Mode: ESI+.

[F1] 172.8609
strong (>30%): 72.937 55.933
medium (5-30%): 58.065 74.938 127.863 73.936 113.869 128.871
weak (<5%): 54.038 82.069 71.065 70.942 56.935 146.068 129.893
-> Likely inorganic or metal-containing ion. Confidence 0.80. Retention 0.1 min.

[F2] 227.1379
strong (>30%): 68.050 [C4H6N+] 86.061 [C4H8NO+] 72.044 [C3H6NO+] 58.066 [C3H8N+] 70.067
medium (5-30%): 86.097 [C5H12N+] 81.073 58.043 56.051 [C3H6N+] 83.062 [C4H7N2+] 183.956 137.116 55.022 69.058 60.035 93.070 [C7H9+] 55.936 136.114
-> Likely formula C11H18N2O3 ([M+H]+, ion C11H19N2O3+). Confidence 0.88. Retention 0.3 min.
Candidates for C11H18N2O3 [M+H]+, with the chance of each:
  44% cyclo(L-Leu-L-4-Hyp), CC(C)CC1NC(=O)C2CC(O)CN2C1=O
  8% CC(C)CC1NC(=O)C2C(O)CCN2C1=O
  5% CCC(C)C1NC(=O)C2CC(O)CN2C1=O
  43% not listed

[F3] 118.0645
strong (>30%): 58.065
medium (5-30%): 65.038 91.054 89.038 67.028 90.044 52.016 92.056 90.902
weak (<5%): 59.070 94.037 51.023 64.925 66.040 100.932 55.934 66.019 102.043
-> Ion formula probably C8H8N+. Retention 1.8 min.

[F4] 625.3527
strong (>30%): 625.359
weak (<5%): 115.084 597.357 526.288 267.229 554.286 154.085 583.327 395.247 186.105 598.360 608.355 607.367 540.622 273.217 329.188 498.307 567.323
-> Mass differences fit CO to 597.357. Fragments with one fitting formula: 115.084 C5H11N2O+. Retention 2.8 min.

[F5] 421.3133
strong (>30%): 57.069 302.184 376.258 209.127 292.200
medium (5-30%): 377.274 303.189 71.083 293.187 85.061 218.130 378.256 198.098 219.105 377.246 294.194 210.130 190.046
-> Mass differences fit C2H7N to 376.258. Fragments with one fitting formula: 57.069 C4H9+. Retention 3.2 min.

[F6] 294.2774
strong (>30%): 55.054 [C4H7+] 69.070 [C5H9+] 79.053 [C6H7+]
medium (5-30%): 67.054 [C5H7+] 93.070 [C7H9+] 81.069 [C6H9+] 95.083 91.054 [C7H7+] 94.064 [C6H8N+] 56.057 108.086 65.037 [C5H5+] 68.012 [C3H2NO+] 82.066 [C5H8N+] 85.046 83.067 57.069 [C4H9+] 240.917
-> Ion formula probably C19H36NO+. Confidence 0.53. Retention 3.5 min.

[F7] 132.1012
strong (>30%): 58.065 [C3H8N+ (C3H6O2 lost)] 77.039
medium (5-30%): 59.070 51.022 [C4H3+ (C2H11NO2 lost)] 89.036
weak (<5%): 90.901 56.049 [C3H6N+ (C3H8O2 lost)] 64.928 73.026 91.054 62.929
-> Likely formula C6H13NO2 ([M+H]+, ion C6H14NO2+). This scan alone may not settle the call. Confidence 0.82. Retention 3.7 min.

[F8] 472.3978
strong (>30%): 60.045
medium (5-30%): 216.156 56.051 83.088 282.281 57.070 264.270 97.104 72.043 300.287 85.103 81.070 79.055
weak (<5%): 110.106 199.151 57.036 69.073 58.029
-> Candidate ion formulas, none certain: C27H54NO5+ (score 0.76, explains 71%). Assuming C27H54NO5+: fragment formulas: 300.287 C18H38NO2+, 282.281 C18H36NO+, 264.270 C18H34N+, 216.156 C11H22NO3+, 81.070 C6H9+, 79.055 C6H7+, 72.043 C3H6NO+, 60.045 C2H6NO+, 58.029 C2H4NO+, 57.070 C4H9+, 56.051 C3H6N+. Retention 3.8 min.

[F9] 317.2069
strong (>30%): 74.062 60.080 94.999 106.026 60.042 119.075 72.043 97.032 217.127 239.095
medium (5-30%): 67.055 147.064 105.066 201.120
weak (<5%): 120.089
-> Fragments with one fitting formula: 72.043 C3H6NO+, 67.055 C5H7+, 60.080 C3H10N+. Retention 3.9 min.

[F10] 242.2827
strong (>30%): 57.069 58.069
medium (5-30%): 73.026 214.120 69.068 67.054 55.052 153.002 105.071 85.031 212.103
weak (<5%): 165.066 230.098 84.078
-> The ion is C16H36N+. Retention 4.2 min.

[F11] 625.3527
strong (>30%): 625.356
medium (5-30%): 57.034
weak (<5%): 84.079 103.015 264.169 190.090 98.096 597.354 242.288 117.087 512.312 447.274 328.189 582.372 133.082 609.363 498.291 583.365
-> Mass differences fit CO to 597.354. Fragments with one fitting formula: 98.096 C6H12N+, 84.079 C5H10N+, 57.034 C3H5O+. Possible markers: 84.079 (lysine or pipecolate immonium). Retention 4.4 min.

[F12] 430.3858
strong (>30%): 311.293 [C20H39O2+] 57.070 [C4H9+] 71.085 [C5H11+] 312.295
medium (5-30%): 55.053 [C4H7+] 69.069 [C5H9+] 95.084 [C7H11+] 111.078 81.071 [C6H9+] 85.101 [C6H13+] 97.100 [C7H13+] 124.992 58.074 97.062 98.066 102.089 [C5H12NO+]
weak (<5%): 67.054 [C5H7+] 385.210
-> Ion formula probably C25H52NO4+. Confidence 0.53. Retention 4.4 min.

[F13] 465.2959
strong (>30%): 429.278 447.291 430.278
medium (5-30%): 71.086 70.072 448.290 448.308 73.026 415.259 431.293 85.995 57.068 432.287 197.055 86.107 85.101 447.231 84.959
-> Mass differences fit 2 H2O to 429.278. Fragments with one fitting formula: 85.101 C6H13+, 73.026 C3H5O2+, 71.086 C5H11+, 57.068 C4H9+. Retention 4.5 min.

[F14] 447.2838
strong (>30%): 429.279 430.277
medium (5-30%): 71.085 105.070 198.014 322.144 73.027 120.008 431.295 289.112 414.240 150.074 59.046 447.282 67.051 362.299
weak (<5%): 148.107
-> Fragments with one fitting formula: 73.027 C3H5O2+, 71.085 C5H11+. Retention 4.5 min.

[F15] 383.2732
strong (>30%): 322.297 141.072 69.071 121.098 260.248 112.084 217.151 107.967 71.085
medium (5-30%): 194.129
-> Fragments with one fitting formula: 71.085 C5H11+, 69.071 C5H9+. Retention 4.6 min.

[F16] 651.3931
strong (>30%): 615.420 [C35H60NaO7+ (HCl lost)] 616.425
medium (5-30%): 651.398 [C35H61ClNaO7+ precursor] 613.401 617.430 373.191 [C21H31ClNaO2+]
weak (<5%): 614.404 158.963 224.090 483.310 226.947 613.437 357.194 482.312 203.051 185.043 327.266 604.407
-> Likely formula C35H61ClO7 ([M+Na]+, ion C35H61ClNaO7+). Confidence 0.83. Retention 4.6 min.
Candidates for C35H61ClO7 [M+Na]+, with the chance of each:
  46% CCC(CCC(C)C1CCC2C3CC(Cl)C4(O)CC(OC5OC(CO)C(O)C(O)C5O)CCC4(C)C3CCC12C)C(C)C
  54% not listed

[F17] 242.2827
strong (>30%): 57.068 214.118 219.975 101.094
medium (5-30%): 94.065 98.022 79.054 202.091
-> The ion is C16H36N+. Retention 4.7 min.

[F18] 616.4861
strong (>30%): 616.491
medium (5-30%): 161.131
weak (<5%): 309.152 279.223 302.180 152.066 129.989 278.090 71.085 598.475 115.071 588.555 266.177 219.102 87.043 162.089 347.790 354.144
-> Mass differences fit H2O to 598.475. Fragments with one fitting formula: 87.043 C4H7O2+, 71.085 C5H11+. Retention 4.9 min.

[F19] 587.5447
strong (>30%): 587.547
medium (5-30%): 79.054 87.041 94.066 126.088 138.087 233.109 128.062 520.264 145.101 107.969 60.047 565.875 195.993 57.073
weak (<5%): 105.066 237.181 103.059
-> Fragments with one fitting formula: 94.066 C6H8N+. Retention 5.0 min.

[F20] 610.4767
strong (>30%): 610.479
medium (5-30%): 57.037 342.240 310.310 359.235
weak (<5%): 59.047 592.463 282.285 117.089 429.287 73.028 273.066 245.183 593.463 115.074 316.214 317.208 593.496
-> Mass differences fit H2O to 592.463. Fragments with one fitting formula: 73.028 C3H5O2+. Retention 5.1 min.

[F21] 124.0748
strong (>30%): 54.033 [C3H4N+ (C4H6O lost)] 67.017 [C4H3O+ (C3H7N lost)] 65.039 [C5H5+ (C2H5NO lost)]
medium (5-30%): 56.051 [C3H6N+ (C4H4O lost)]
-> Likely formula C7H9NO ([M+H]+, ion C7H10NO+). Confidence 0.90. Retention 5.1 min.

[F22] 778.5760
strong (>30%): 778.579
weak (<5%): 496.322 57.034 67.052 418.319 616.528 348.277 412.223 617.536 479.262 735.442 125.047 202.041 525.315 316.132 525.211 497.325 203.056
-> Mass differences fit C6H10O5 to 616.528. Fragments with one fitting formula: 57.034 C3H5O+. Retention 5.2 min.

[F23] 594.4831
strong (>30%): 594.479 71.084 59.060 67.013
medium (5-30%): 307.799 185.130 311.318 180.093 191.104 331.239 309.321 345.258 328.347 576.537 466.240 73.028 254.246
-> Fragments with one fitting formula: 73.028 C3H5O2+, 71.084 C5H11+, 59.060 C2H7N2+. Retention 5.4 min.

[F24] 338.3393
strong (>30%): 57.069 [C4H9+] 69.068 [C5H9+] 55.054 [C4H7+] 71.085 [C5H11+]
medium (5-30%): 107.085 [C8H11+] 95.083 81.068 [C6H9+] 55.017 [C3H3O+] 72.077 97.064 [C6H9O+] 83.085 [C6H11+] 67.051 72.043 [C3H6NO+] 86.095 [C5H12N+] 79.054 [C6H7+] 97.101 [C7H13+] 84.087 101.077
-> Likely formula C22H43NO ([M+H]+, ion C22H44NO+). Confidence 0.78. Retention 5.4 min.

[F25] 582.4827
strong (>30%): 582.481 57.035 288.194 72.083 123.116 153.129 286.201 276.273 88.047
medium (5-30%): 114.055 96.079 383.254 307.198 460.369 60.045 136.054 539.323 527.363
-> Fragments with one fitting formula: 60.045 C2H6NO+, 57.035 C3H5O+. Retention 5.5 min.

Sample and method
Listed for the study as a whole: Scopulariopsis sp, Beauveria sp.
Instrument: 6545 Quadrupole Time-of-Flight
Extract: ethyl acetate
Material: fungal culture extract
Strain: CMB-F112
Data set: FISH LIBRARY Lipodepsipeptides
MassIVE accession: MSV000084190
